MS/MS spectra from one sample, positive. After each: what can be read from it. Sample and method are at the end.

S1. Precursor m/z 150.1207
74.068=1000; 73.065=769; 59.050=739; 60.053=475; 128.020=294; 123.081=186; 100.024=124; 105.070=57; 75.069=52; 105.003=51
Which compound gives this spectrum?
The ion is C7H17O3+. The selected precursor is its M+1 isotope peak. Elutes at 1.5 min.

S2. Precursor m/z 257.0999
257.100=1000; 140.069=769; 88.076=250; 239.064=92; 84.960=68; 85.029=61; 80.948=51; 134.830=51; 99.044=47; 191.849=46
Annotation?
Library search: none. No confident formula. Fragments with one fitting formula: 99.044 C5H7O2+, 88.076 C4H10NO+, 85.029 C4H5O2+. Elutes at 1.9 min.

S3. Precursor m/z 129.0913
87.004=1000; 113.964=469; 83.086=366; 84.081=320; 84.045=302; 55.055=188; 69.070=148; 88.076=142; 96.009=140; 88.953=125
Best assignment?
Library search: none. No confident formula. Mass differences fit CH2O2 to 83.086, C2H4O2 to 69.070. Fragments with one fitting formula: 88.076 C4H10NO+, 84.081 C5H10N+, 84.045 C4H6NO+, 83.086 C6H11+, 69.070 C5H9+, 55.055 C4H7+. Elutes at 2.1 min.

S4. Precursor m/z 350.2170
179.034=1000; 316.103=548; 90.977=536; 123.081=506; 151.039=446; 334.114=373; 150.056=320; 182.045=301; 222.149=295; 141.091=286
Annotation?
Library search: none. No confident formula. Fragments with one fitting formula: 141.091 C8H13O2+, 123.081 C8H11O+. Elutes at 2.1 min.

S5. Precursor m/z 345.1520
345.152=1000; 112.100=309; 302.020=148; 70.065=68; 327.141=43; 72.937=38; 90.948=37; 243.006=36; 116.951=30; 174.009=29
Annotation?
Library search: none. No confident formula. Mass differences fit H2O to 327.141. Fragments with one fitting formula: 70.065 C4H8N+. Elutes at 2.2 min.

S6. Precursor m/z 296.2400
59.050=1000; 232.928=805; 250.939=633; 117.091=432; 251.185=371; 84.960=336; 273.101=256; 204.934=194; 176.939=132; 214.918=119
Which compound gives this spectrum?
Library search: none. No confident formula. Fragments with one fitting formula: 59.050 C3H7O+. Elutes at 2.4 min.

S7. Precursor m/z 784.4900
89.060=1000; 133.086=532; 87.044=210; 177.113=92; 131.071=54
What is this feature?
[M+NH4]+ of C34H70O18, probably HO-PEG17-OH, OCCOCCOCCOCCOCCOCCOCCOCCOCCOCCOCCOCCOCCOCCOCCOCCOCCO. Confidence 0.86. Elutes at 2.7 min.
Annotated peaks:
87.044 = C4H7O2+
89.060 = C4H9O2+ (*CCOCCO)
131.071 = C6H11O3+
133.086 = C6H13O3+ (*CCOCCOCCO)
177.113 = C8H17O4+ (*CCOCCOCCOCCO)
Candidates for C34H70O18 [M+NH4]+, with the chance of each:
0.86 HO-PEG17-OH, OCCOCCOCCOCCOCCOCCOCCOCCOCCOCCOCCOCCOCCOCCOCCOCCOCCO
0.14 not listed

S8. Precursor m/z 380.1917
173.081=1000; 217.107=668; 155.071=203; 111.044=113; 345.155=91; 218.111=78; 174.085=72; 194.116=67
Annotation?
[M+NH4]+ of C16H26O9, probably O=C(O)CCCCC(=O)OCCOCCOC(=O)CCCCC(=O)O. Confidence 0.77. Elutes at 2.9 min.
Annotated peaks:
111.044 = C6H7O2+
155.071 = C8H11O3+
173.081 = C8H13O4+ (*CCOC(=O)CCCCC(=O)O)
217.107 = C10H17O5+ (*CCOCCOC(=O)CCCCC(=O)O)
345.155 = C16H25O8+ (loss of H2O + NH3)
Candidates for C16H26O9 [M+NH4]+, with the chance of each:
0.77 O=C(O)CCCCC(=O)OCCOCCOC(=O)CCCCC(=O)O
0.23 not listed

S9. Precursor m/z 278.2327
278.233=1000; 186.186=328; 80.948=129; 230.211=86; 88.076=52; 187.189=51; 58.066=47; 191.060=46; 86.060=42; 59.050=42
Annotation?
C14H32NO4+; most likely C14H31NO4 as [M+H]+. No structure assigned. Confidence 0.87. Elutes at 3.0 min.
Annotated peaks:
58.066 = C3H8N+
59.050 = C3H7O+
86.060 = C4H8NO+
88.076 = C4H10NO+
186.186 = C11H24NO+ (loss of C3H8O3)
230.211 = C13H28NO2+ (loss of CH4O2)
278.233 = C14H32NO4+ (precursor)
Candidates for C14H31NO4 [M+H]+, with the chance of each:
0.18 CCCCCCCC[N+]([O-])(CCO)CCOCCO (in silico)
0.04 3-[2,3-dihydroxypropyl(octyl)amino]propane-1,2-diol, CCCCCCCCN(CC(O)CO)CC(O)CO
0.78 not listed

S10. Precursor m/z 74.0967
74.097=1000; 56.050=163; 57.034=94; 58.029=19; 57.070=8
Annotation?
Ion formula probably C4H12N+. Elutes at 3.7 min.

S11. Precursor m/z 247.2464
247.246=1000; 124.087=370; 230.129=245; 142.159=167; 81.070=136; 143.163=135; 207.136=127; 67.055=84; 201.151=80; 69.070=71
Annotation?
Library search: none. No confident formula. Elutes at 3.7 min.

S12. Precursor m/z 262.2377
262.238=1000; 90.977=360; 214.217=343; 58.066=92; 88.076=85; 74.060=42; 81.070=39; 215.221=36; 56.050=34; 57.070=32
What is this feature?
The ion is C14H32NO3+. Confidence 0.94. Elutes at 3.8 min.
Annotated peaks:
56.050 = C3H6N+
57.070 = C4H9+
58.066 = C3H8N+
74.060 = C3H8NO+
81.070 = C6H9+
88.076 = C4H10NO+
214.217 = C13H28NO+ (loss of CH4O2)
262.238 = C14H32NO3+ (precursor)
Candidates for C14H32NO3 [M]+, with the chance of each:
0.15 CCCCCCCCCC[N+](O)(CCO)CCO (in silico)
0.85 not listed

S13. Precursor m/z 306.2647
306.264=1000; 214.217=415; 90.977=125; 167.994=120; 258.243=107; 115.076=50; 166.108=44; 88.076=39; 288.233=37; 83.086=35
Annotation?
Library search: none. No confident formula. Fragments with one fitting formula: 166.108 C6H16NO4+, 88.076 C4H10NO+, 83.086 C6H11+. Elutes at 3.8 min.

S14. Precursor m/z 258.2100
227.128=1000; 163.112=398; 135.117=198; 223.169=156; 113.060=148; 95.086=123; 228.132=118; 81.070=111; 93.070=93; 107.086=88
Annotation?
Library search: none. No confident formula. Elutes at 4.2 min.

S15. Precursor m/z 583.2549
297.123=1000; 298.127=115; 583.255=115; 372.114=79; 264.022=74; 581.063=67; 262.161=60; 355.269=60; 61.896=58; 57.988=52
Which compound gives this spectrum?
C33H35N4O6+; most likely C33H34N4O6 as [M+H]+. No structure assigned. Confidence 0.73. Elutes at 4.3 min.
Annotated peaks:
297.123 = C17H17N2O3+
583.255 = C33H35N4O6+ (precursor)

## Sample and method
Species: Mus musculus
Instrument: Q Exactive
Study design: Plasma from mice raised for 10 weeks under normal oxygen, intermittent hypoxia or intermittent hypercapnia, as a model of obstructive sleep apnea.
Material: blood plasma
Time: 10 weeks
Title: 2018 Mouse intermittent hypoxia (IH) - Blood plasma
